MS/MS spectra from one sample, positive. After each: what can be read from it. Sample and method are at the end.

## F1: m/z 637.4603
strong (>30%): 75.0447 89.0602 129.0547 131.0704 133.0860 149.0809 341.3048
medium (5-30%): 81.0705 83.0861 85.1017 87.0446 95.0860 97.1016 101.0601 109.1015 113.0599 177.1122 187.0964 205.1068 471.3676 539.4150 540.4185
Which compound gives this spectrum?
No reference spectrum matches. No confident formula. By mass alone: 129.0547 C6H9O3+, 113.0599 C6H9O2+, 109.1015 C8H13+, 101.0601 C5H9O2+, 97.1016 C7H13+, 95.0860 C7H11+, 89.0602 C4H9O2+, 87.0446 C4H7O2+, 85.1017 C6H13+, 83.0861 C6H11+, 81.0705 C6H9+, 75.0447 C3H7O2+. tR 5.5 min.

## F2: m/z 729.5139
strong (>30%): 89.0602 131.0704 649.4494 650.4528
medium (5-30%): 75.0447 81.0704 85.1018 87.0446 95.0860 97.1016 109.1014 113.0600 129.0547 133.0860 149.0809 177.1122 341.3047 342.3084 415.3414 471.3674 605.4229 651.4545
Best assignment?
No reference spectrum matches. No confident formula. By mass alone: 129.0547 C6H9O3+, 113.0600 C6H9O2+, 109.1014 C8H13+, 97.1016 C7H13+, 95.0860 C7H11+, 89.0602 C4H9O2+, 87.0446 C4H7O2+, 85.1018 C6H13+, 81.0704 C6H9+, 75.0447 C3H7O2+. tR 5.5 min.

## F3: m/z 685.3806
strong (>30%): 89.0602 [C4H9O2+] 605.4232 [C30H62NaO10+ loss of SO3] 606.4266
medium (5-30%): 85.1017 [C6H13+] 87.0446 [C4H7O2+] 133.0860 [C6H13O3+] 177.1121 [C8H17O4+] 607.4294
weak (<5%): 117.0912 561.3969 [C28H58NaO9+]
Identity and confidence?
C30H62NaO13S+; most likely C30H62O13S as [M+Na]+. No structure assigned. tR 5.5 min.
Chance of each structure for C30H62O13S [M+Na]+: CCCCCCCCCCCCOCCOCCOCCOCCOCCOCCOCCOCCOCCOS(=O)(=O)O 0.48; not listed 0.52

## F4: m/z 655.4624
strong (>30%): 75.0447 [C3H7O2+] 131.0703 [C6H11O3+] 149.0808 [C6H13O4+] 341.3047 [C21H41O3+]
medium (5-30%): 81.0705 [C6H9+] 83.0861 [C6H11+] 87.0445 [C4H7O2+] 95.0860 [C7H11+] 97.1016 [C7H13+] 101.0601 [C5H9O2+] 109.1015 [C8H13+] 111.1172 [C8H15+] 113.0600 [C6H9O2+] 123.1169 [C9H15+] 129.0547 [C6H9O3+] 205.1070 [C9H17O5+] 223.1174 [C9H19O6+] 342.3083 415.3416 [C24H47O5+] 416.3448 471.3674 472.3708
What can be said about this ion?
[M+H]+ of C33H66O12; a weak lead is CCCCCCCCCCCCCCCCCC(=O)OCC(O)COCC(O)COCC(O)COCC(O)COCC(O)CO or something close to it. Likely class: Glycerolipids. tR 5.5 min.
Chance of each structure for C33H66O12 [M+H]+: CCCCCCCCCCCCCCCCCC(=O)OCC(O)COCC(O)COCC(O)COCC(O)COCC(O)CO 0.32; CC(C)CCCCCCCCCCCCCCC(=O)OCC(O)COCC(O)COCC(O)COCC(O)COCC(O)CO (in silico) 0.03; not listed 0.65

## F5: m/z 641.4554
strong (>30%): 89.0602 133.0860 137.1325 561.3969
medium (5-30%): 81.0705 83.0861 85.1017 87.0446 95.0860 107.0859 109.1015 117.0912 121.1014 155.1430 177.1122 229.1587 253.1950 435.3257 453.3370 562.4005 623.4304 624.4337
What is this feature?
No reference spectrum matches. No confident formula. By mass alone: 137.1325 C10H17+, 121.1014 C9H13+, 117.0912 C6H13O2+, 109.1015 C8H13+, 107.0859 C8H11+, 95.0860 C7H11+, 89.0602 C4H9O2+, 87.0446 C4H7O2+, 85.1017 C6H13+, 83.0861 C6H11+, 81.0705 C6H9+. tR 5.5 min.

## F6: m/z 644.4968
strong (>30%): 89.0602 [C4H9O2+] 133.0860 [C6H13O3+]
medium (5-30%): 81.0705 [C6H9+] 83.0861 [C6H11+] 85.1018 [C6H13+] 87.0446 [C4H7O2+] 90.0635 95.0859 [C7H11+] 97.1016 [C7H13+] 107.0859 [C8H11+] 109.1014 [C8H13+] 117.0913 [C6H13O2+] 131.0704 [C6H11O3+] 177.1122 [C8H17O4+] 257.2473 [C16H33O2+] 355.1944 443.1219 627.4707 [C32H67O11+ loss of NH3]
weak (<5%): 111.1173 [C8H15+] 134.0893 301.2735 [C18H37O3+] 369.0836
What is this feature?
[M+NH4]+ of C32H66O11; a weak lead is CCCCCCCCCCCCOCCOCCOCCOCCOCCOCCOCCOCCOCCOCCO or something close to it. Likely class: Organooxygen compounds. tR 5.5 min.
Chance of each structure for C32H66O11 [M+NH4]+: CCCCCCCCCCCCOCCOCCOCCOCCOCCOCCOCCOCCOCCOCCO 0.63; CC(C)CC(C)CC(CC(C)C)OCCOCCOCCOCCOCCOCCOCCOCCOCCOCCO 0.03; not listed 0.34

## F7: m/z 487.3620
strong (>30%): 75.0447 [C3H7O2+] 131.0704 [C6H11O3+] 487.3604 [C25H52NaO7+ precursor]
medium (5-30%): 81.0705 [C6H9+] 83.0861 [C6H11+] 87.0446 [C4H7O2+] 95.0860 [C7H11+] 97.1016 [C7H13+] 101.0601 [C5H9O2+] 109.1015 [C8H13+] 121.1014 [C9H13+] 123.1169 [C9H15+] 129.0547 [C6H9O3+] 135.1169 [C10H15+] 149.0809 [C6H13O4+] 247.2417 [C18H31+] 339.2891 [C19H40NaO3+] 340.2928 341.3044 [C21H41O3+] 469.3522 [C25H50NaO6+ loss of H2O]
weak (<5%): 119.0705 [C5H11O3+] 149.1326 [C11H17+]
What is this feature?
Best ion formula, uncertain: C25H52NaO7+. This ion alone may not settle the call. tR 5.6 min.

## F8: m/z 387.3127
strong (>30%): 75.0447 [C3H7O2+] 81.0705 [C6H9+] 83.0861 [C6H11+] 85.1017 [C6H13+] 95.0860 [C7H11+] 109.1015 [C8H13+] 131.0704 [C6H11O3+] 239.2368 [C16H31O+]
medium (5-30%): 87.0446 [C4H7O2+] 89.0602 96.0893 97.1016 [C7H13+] 111.1171 [C8H15+] 123.1170 [C9H15+] 125.1326 [C9H17+] 133.0860 137.1325 [C10H17+] 151.1482 [C11H19+] 221.2264 [C16H29+] 240.2399 313.2740 [C19H37O3+ loss of C3H6O2] 387.3097 [C22H43O5+ precursor]
Best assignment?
C22H43O5+; most likely C22H42O5 as [M+H]+. No structure assigned. tR 5.6 min.
Chance of each structure for C22H44O6 [M+H-H2O]+: [3-(2,3-dihydroxypropoxy)-2-hydroxypropyl] hexadecanoate, CCCCCCCCCCCCCCCC(=O)OCC(O)COCC(O)CO 0.05; not listed 0.95

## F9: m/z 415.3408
strong (>30%): 75.0447 [C3H7O2+] 81.0705 [C6H9+] 83.0861 [C6H11+] 95.0860 [C7H11+] 97.1016 [C7H13+] 109.1015 [C8H13+] 123.1169 [C9H15+] 131.0703 [C6H11O3+]
medium (5-30%): 85.0289 [C4H5O2+] 85.1017 [C6H13+] 96.0893 110.1048 111.1171 [C8H15+] 119.0857 [C9H11+] 125.1325 [C9H17+] 137.1325 [C10H17+] 151.1481 [C11H19+] 165.1639 [C12H21+] 249.2577 [C18H33+] 325.2740 [C20H37O3+ loss of C4H10O2] 341.3044 [C21H41O3+ loss of C3H6O2] 415.3406 [C24H47O5+ precursor]
What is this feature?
C24H47O5+; most likely C24H46O5 as [M+H]+. No structure assigned. tR 5.6 min.

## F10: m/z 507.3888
strong (>30%): 75.0447 [C3H7O2+] 95.0860 [C7H11+] 109.1015 [C8H13+] 131.0704 [C6H11O3+] 341.3048 [C21H41O3+]
medium (5-30%): 81.0705 [C6H9+] 83.0861 [C6H11+] 85.1017 [C6H13+] 87.0446 [C4H7O2+] 89.0602 97.1016 [C7H13+] 111.1172 [C8H15+] 123.1170 [C9H15+] 129.0547 [C6H9O3+] 133.0860 137.1325 [C10H17+] 149.0809 [C6H13O4+] 342.3082 415.3415 [C24H47O5+ loss of C3H8O3] 416.3447 471.3678 [C27H51O6+ loss of 2 H2O] 472.3711
Best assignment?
[M+H]+ of C27H54O8; a weak lead is CCCCCCCCCCCCCCCCCC(=O)OCC(O)COCC(O)COCC(O)CO or something close to it. Likely class: Glycerolipids. tR 5.6 min.
Chance of each structure for C27H54O8 [M+H]+: CCCCCCCCCCCCCCCCCC(=O)OCC(O)COCC(O)COCC(O)CO 0.27; CC(C)CCCCCCCCCCCCCCC(=O)OCC(O)COCC(O)COCC(O)CO 0.13; 1,3-bis(2,3-dihydroxypropoxy)propan-2-yl octadecanoate, CCCCCCCCCCCCCCCCCC(=O)OC(COCC(O)CO)COCC(O)CO 0.05; not listed 0.55

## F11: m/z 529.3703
strong (>30%): 529.3711 [C27H54NaO8+ precursor]
weak (<5%): 89.0602 133.0861 245.0990 [C9H18NaO6+]
Best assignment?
[M+Na]+ of C27H54O8; a weak lead is CCCCCCCCCCCCCCCCCC(=O)OCC(O)COCC(O)COCC(O)CO or something close to it. Likely class: Glycerolipids. This ion alone may not settle the call. tR 5.6 min.

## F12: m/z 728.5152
strong (>30%): 75.0447 [C3H7O2+] 129.0547 [C6H9O3+] 131.0704 [C6H11O3+] 149.0808 [C6H13O4+] 341.3048 [C21H41O3+] 471.3679
medium (5-30%): 81.0705 [C6H9+] 87.0446 [C4H7O2+] 89.0602 [C4H9O2+] 95.0860 [C7H11+] 97.1017 [C7H13+] 109.1015 [C8H13+] 113.0600 [C6H9O2+] 115.1120 [C7H15O+] 133.0860 [C6H13O3+] 173.1536 [C10H21O2+] 187.0966 [C9H15O4+] 205.1069 [C9H17O5+] 255.2315 [C16H31O2+] 342.3083 415.3416 [C24H47O5+] 545.4047
Which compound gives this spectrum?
Best ion formula, uncertain: C36H74NO13+. This spectrum alone may not be enough to confirm it. tR 5.6 min.
Chance of each structure for C36H70O13 [M+NH4]+: CCCCCCCCCC(=O)OCCOCCOCCOCCOCCOCCOCCOCCOCCOCCOC(=O)CCCCC 0.09; CCCCC(CC)C(=O)OCCOCCOCCOCCOCCOCCOCCOCCOCCOCCOC(=O)C(CC)CCCC 0.06; CCCCCCCC(=O)OCCOCCOCCOCCOCCOCCOCCOCCOCCOCCOC(=O)C(CC)CCCC 0.03; not listed 0.82

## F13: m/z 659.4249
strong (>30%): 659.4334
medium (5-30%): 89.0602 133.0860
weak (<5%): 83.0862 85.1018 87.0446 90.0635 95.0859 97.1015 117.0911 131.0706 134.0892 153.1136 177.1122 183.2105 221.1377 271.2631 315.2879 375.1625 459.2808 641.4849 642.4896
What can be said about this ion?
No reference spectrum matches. No confident formula. By mass alone: 117.0911 C6H13O2+, 89.0602 C4H9O2+, 87.0446 C4H7O2+, 85.1018 C6H13+. tR 5.7 min.

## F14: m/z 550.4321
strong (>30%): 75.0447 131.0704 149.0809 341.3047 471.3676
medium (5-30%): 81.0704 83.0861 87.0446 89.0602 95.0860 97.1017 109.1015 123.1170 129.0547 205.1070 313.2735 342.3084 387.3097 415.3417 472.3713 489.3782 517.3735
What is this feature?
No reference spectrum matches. Formula candidates: C29H60NO8+ 0.55. The first would be C29H56O8 as [M+NH4]+. If C29H60NO8+: fragments: 489.3782 C27H53O7+, 471.3676 C27H51O6+, 415.3417 C24H47O5+, 387.3097 C22H43O5+, 341.3047 C21H41O3+, 313.2735 C19H37O3+, 205.1070 C9H17O5+, 149.0809 C6H13O4+, 131.0704 C6H11O3+, 129.0547 C6H9O3+, 123.1170 C9H15+, 109.1015 C8H13+, 97.1017 C7H13+, 95.0860 C7H11+, 87.0446 C4H7O2+, 83.0861 C6H11+, 81.0704 C6H9+, 75.0447 C3H7O2+. tR 5.7 min.

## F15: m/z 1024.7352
strong (>30%): 89.0603 [C4H9O2+] 133.0861 [C6H13O3+]
medium (5-30%): 85.1018 [C6H13+] 87.0446 [C4H7O2+] 117.0913 [C6H13O2+] 131.0704 [C6H11O3+] 177.1123 [C8H17O4+]
weak (<5%): 83.0862 90.0636 97.1017 [C7H13+] 175.0967 221.1377 285.2785 [C18H37O2+] 447.3471 1024.7386 [C50H106NO19+ precursor]
What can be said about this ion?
[M+NH4]+ of C50H102O19; a weak lead is CCCCCCCCCCCCCCOCCOCCOCCOCCOCCOCCOCCOCCOCCOCCOCCOCCOCCOCCOCCOCCOCCOCCO or something close to it. tR 5.7 min.
Chance of each structure for C50H102O19 [M+NH4]+: CCCCCCCCCCCCCCOCCOCCOCCOCCOCCOCCOCCOCCOCCOCCOCCOCCOCCOCCOCCOCCOCCOCCO 0.33; not listed 0.67

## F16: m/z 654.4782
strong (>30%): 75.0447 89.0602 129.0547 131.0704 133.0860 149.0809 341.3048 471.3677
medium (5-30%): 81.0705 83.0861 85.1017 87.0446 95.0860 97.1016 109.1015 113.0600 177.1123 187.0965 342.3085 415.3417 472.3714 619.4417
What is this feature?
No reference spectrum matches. No confident formula. Losses from the precursor: H2O + NH3 to 619.4417. By mass alone: 131.0704 C6H11O3+, 129.0547 C6H9O3+, 113.0600 C6H9O2+, 109.1015 C8H13+, 97.1016 C7H13+, 95.0860 C7H11+, 89.0602 C4H9O2+, 87.0446 C4H7O2+, 85.1017 C6H13+, 83.0861 C6H11+, 81.0705 C6H9+, 75.0447 C3H7O2+. tR 5.7 min.

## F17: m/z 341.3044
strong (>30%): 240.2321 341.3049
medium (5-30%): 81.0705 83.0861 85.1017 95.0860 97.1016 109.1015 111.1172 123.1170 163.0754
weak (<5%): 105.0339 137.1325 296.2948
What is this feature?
Best ion formula, uncertain: C21H41O3+. Possibly formed in the source. tR 5.7 min.

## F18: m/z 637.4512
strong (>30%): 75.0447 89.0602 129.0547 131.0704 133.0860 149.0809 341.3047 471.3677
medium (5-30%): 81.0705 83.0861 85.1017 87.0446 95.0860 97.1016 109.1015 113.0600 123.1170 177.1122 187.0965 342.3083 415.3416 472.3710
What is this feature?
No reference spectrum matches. Formula candidates: C33H65O11+ 0.56. The first would be C33H64O11 as [M+H]+. If C33H65O11+: main product ions: 471.3677 C27H51O6+, 415.3416 C24H47O5+, 341.3047 C21H41O3+, 187.0965 C9H15O4+, 177.1122 C8H17O4+, 149.0809 C6H13O4+, 133.0860 C6H13O3+, 131.0704 C6H11O3+, 129.0547 C6H9O3+, 123.1170 C9H15+, 113.0600 C6H9O2+, 109.1015 C8H13+, 97.1016 C7H13+, 95.0860 C7H11+, 89.0602 C4H9O2+, 87.0446 C4H7O2+, 85.1017 C6H13+, 83.0861 C6H11+, 81.0705 C6H9+, 75.0447 C3H7O2+. tR 5.7 min.

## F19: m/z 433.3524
strong (>30%): 75.0447 [C3H7O2+] 81.0705 [C6H9+] 95.0860 [C7H11+] 97.1016 [C7H13+] 109.1015 [C8H13+] 341.3047 [C21H41O3+ loss of C3H8O3]
medium (5-30%): 83.0861 [C6H11+] 85.1017 [C6H13+] 89.0602 111.1171 [C8H15+] 123.1170 [C9H15+] 131.0703 [C6H11O3+] 133.0859 137.1325 [C10H17+] 151.1481 [C11H19+] 249.2574 342.3082 415.3414 [C24H47O5+ loss of H2O] 416.3456
weak (<5%): 110.1047 125.1325 [C9H17+] 165.1638 [C12H21+]
Identity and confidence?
[M+H]+ of C24H48O6; a weak lead is 3-(2,3-Dihydroxypropoxy)-2-hydroxypropyl stearate, CCCCCCCCCCCCCCCCCC(=O)OCC(O)COCC(O)CO or something close to it. Likely class: Glycerolipids. tR 5.7 min.
Chance of each structure for C24H48O6 [M+H]+: 3-(2,3-Dihydroxypropoxy)-2-hydroxypropyl stearate, CCCCCCCCCCCCCCCCCC(=O)OCC(O)COCC(O)CO 0.51; CCCCCCCCCCCCCCCCCC(=O)OC(CO)COCC(O)CO 0.07; CC(C)CCCCCCCCCCCCCCC(=O)OCC(O)COCC(O)CO 0.05; not listed 0.37

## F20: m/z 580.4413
strong (>30%): 75.0447 [C3H7O2+] 129.0547 [C6H9O3+] 131.0704 [C6H11O3+] 149.0809 [C6H13O4+] 341.3048 [C21H41O3+] 545.4045 [C30H57O8+ loss of H2O + NH3]
medium (5-30%): 81.0705 [C6H9+] 83.0861 [C6H11+] 87.0446 [C4H7O2+] 95.0860 [C7H11+] 97.1016 [C7H13+] 101.0601 [C5H9O2+] 109.1015 [C8H13+] 111.1171 [C8H15+] 113.0600 [C6H9O2+] 123.1170 [C9H15+] 187.0964 [C9H15O4+] 205.1070 [C9H17O5+] 342.3084 415.3414 [C24H47O5+] 471.3674 [C27H51O6+] 546.4078
Identity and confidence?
Best ion formula, uncertain: C30H62NO9+. This ion alone may not settle the call. tR 5.8 min.

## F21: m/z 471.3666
strong (>30%): 75.0447 [C3H7O2+] 87.0446 [C4H7O2+] 129.0548 [C6H9O3+] 131.0704 [C6H11O3+] 471.3665 [C25H52NaO6+ precursor]
medium (5-30%): 81.0705 [C6H9+] 83.0497 [C5H7O+] 95.0860 [C7H11+] 97.0652 [C6H9O+] 101.0602 [C5H9O2+] 109.1016 [C8H13+] 113.0600 [C6H9O2+] 132.0737 187.0965 [C9H15O4+] 447.3468
weak (<5%): 79.0549 [C6H7+] 83.0862 [C6H11+] 85.0653 89.0602 95.0496 97.1016 123.1169
Identity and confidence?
Best ion formula, uncertain: C25H52NaO6+. This ion alone may not settle the call. tR 5.8 min.

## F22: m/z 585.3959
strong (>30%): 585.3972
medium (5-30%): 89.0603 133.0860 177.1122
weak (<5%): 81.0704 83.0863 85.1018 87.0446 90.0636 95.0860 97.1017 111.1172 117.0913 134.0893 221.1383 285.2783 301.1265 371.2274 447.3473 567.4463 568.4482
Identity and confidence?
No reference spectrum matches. No confident formula. By mass alone: 133.0860 C6H13O3+, 117.0913 C6H13O2+, 97.1017 C7H13+, 89.0603 C4H9O2+, 87.0446 C4H7O2+, 85.1018 C6H13+. tR 5.9 min.

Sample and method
Source: Homo sapiens
Instrument: Q Exactive
Preparation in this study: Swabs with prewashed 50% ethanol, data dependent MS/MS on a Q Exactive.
Material: skin or object surface swab
Extract: 50% ethanol swab
Study: MS Group 4 Person 4.1 through 4.4
